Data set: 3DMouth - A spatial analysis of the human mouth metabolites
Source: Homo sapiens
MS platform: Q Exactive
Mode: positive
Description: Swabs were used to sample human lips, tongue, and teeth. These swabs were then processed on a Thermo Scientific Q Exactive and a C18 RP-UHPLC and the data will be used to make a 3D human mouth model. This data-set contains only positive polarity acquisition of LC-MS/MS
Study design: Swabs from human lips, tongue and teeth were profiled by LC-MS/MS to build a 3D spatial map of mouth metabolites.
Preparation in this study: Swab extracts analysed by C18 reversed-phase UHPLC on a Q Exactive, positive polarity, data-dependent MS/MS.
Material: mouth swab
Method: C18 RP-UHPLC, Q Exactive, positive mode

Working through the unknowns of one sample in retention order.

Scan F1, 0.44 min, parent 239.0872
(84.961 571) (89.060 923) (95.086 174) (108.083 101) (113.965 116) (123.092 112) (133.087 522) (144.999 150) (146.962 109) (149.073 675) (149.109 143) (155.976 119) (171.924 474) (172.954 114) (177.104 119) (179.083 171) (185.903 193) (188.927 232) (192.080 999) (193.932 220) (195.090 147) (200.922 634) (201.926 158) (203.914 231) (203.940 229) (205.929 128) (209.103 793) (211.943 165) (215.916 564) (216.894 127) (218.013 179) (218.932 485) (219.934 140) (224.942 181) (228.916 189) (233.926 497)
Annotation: Reads as inorganic or metal-containing ion. This scan alone may not settle the call. Confidence 0.73.

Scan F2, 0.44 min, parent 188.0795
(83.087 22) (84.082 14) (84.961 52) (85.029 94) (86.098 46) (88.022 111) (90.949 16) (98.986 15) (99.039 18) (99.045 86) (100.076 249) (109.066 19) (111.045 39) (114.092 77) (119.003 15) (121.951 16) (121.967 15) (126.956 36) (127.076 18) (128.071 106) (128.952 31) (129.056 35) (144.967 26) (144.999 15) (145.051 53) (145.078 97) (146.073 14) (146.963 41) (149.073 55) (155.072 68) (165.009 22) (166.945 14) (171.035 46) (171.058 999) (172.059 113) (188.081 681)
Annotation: The ion is C8H11N3NaO+. This ion alone may not settle the call.

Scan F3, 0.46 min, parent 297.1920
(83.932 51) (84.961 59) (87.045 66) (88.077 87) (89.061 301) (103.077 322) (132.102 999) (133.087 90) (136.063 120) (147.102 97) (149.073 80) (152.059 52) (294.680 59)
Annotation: Ion formula probably C13H29O7+. Some main peaks are unassigned, so the spectrum may be mixed.

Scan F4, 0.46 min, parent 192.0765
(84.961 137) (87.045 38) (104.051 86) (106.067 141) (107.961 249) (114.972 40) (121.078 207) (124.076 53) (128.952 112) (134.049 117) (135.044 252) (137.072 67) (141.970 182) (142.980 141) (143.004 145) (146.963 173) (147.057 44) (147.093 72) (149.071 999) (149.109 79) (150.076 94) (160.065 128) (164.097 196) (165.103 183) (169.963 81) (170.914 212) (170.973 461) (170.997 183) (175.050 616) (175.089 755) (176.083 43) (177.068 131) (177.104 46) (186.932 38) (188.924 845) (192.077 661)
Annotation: The ion is C9H10N3O2+. This scan alone may not settle the call. Some main peaks are unassigned, so the spectrum may be mixed.

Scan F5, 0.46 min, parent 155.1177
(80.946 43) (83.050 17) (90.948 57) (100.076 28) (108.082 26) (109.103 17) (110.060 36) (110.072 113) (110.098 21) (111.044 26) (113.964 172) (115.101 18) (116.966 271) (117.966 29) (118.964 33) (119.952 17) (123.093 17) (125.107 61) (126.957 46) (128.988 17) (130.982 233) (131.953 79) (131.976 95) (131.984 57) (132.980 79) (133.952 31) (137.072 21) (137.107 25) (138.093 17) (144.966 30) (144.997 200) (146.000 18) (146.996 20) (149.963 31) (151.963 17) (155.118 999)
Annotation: C8H15N2O+; most likely C8H14N2O as [M+H]+. No structure assigned.

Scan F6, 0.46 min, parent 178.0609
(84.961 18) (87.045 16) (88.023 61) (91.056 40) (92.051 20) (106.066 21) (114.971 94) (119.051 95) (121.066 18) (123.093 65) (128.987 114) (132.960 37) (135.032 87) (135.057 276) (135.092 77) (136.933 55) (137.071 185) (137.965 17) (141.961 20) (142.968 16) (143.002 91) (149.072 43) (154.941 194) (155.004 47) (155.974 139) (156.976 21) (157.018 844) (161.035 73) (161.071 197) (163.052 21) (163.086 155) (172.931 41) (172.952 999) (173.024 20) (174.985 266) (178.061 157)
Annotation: C8H8N3O2+; most likely C8H7N3O2 as [M+H]+. No structure assigned. Some main peaks are unassigned, so the spectrum may be mixed.

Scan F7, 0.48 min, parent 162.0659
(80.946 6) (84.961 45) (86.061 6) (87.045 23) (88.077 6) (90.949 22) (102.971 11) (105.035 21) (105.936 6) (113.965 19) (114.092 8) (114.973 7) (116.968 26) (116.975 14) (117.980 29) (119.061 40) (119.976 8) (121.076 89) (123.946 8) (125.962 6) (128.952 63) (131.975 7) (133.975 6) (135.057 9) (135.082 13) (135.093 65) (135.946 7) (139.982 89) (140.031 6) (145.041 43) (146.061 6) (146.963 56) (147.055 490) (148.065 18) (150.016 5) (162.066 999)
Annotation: The ion is C8H8N3O+. This scan alone may not settle the call.

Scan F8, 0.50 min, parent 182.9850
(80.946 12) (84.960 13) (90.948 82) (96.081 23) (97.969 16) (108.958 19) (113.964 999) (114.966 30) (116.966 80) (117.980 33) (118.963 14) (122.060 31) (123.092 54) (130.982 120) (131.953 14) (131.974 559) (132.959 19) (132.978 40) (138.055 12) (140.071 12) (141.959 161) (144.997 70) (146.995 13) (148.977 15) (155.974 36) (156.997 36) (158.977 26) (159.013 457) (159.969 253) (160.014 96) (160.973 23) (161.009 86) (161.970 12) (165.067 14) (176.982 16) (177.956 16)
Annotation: Reads as inorganic or metal-containing ion. Confidence 0.80.

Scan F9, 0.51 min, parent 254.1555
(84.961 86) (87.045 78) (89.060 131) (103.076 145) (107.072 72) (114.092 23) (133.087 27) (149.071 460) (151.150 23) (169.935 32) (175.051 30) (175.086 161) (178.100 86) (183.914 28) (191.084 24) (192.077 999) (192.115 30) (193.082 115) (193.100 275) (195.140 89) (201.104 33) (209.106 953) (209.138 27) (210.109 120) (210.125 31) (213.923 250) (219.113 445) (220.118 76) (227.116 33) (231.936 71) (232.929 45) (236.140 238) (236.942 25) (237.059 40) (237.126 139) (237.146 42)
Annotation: By mass alone: 103.076 C5H11O2+, 89.060 C4H9O2+.

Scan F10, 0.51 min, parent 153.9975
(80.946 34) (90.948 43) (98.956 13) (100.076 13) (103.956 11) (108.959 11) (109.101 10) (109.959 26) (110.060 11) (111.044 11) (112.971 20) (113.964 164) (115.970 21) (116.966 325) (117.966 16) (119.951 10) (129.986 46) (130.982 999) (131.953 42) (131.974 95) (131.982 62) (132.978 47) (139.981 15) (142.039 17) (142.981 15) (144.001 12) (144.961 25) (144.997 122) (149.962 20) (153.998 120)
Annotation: Reads as inorganic or metal-containing ion. Confidence 0.80.

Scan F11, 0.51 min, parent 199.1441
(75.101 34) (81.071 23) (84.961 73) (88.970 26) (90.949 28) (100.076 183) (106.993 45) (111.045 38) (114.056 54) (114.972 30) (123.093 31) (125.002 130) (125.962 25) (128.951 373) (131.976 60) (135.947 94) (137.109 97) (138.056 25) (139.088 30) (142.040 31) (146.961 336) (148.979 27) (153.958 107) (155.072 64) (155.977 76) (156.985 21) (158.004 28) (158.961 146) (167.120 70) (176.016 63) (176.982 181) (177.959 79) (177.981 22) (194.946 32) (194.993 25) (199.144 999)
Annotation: The ion is C10H19N2O2+. This ion alone may not settle the call.

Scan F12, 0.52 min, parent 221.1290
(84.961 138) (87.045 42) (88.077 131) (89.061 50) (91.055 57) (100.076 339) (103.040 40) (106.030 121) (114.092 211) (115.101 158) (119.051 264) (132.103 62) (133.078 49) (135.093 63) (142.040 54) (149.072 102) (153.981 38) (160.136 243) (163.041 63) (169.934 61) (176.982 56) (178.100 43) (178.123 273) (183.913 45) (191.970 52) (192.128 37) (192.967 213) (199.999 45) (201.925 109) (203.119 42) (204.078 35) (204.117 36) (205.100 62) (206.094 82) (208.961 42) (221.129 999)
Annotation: The ion is C12H17N2O2+. This scan alone may not settle the call.

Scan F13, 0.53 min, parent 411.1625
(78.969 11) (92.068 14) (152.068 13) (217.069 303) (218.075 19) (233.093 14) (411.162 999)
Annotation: Tentatively 1,4,7,14,17-pentaoxacyclotricosane-8,13,18,23-tetrone, O=C1CCCCC(=O)OCCOC(=O)CCCCC(=O)OCCOCCO1 (C18H28O9, [M+Na]+). This ion alone may not settle the call. Confidence 0.57.

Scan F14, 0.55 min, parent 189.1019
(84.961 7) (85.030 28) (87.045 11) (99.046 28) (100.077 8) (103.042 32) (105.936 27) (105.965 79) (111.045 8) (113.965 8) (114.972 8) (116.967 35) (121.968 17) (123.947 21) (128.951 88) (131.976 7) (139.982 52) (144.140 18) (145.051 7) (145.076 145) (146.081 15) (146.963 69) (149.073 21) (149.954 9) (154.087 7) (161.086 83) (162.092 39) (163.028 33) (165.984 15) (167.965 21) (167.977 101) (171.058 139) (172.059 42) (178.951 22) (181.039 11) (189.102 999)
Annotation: C11H13N2O+; most likely C11H12N2O as [M+H]+. No structure assigned.

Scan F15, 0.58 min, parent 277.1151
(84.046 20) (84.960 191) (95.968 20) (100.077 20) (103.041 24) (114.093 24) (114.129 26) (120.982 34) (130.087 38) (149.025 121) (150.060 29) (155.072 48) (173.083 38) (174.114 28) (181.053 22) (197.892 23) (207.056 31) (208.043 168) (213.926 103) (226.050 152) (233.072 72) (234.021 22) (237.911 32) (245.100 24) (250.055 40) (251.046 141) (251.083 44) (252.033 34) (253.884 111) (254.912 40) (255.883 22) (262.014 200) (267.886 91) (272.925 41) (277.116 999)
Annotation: The ion is C12H18N2NaO4+. This ion alone may not settle the call.

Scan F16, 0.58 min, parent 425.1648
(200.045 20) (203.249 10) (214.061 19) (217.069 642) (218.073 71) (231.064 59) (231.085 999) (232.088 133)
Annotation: Candidate ion formulas, none certain: C22H25N4O3S+ (score 0.14, explains 97%).
